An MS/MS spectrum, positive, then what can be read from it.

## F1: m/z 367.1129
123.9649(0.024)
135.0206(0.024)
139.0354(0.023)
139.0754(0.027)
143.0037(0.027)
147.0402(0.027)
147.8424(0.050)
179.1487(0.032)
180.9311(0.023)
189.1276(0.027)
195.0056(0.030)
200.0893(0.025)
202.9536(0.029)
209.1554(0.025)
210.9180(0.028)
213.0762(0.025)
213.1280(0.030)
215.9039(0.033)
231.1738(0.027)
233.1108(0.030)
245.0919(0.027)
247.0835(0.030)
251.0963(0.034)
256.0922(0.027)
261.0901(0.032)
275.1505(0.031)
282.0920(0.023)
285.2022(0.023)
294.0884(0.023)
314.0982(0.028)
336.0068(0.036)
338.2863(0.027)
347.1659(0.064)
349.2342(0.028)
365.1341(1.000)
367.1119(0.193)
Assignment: Ion formula probably C19H20NaO6+. This scan alone may not settle the call. Some main peaks are unassigned, so the spectrum may be mixed. tR 4.3 min.

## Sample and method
Source: Homo sapiens
Mass spectrometer: maXis
Sample: material: feces
Study: Danone fermentation study
Keywords: fecal, fermentation, fermented foods
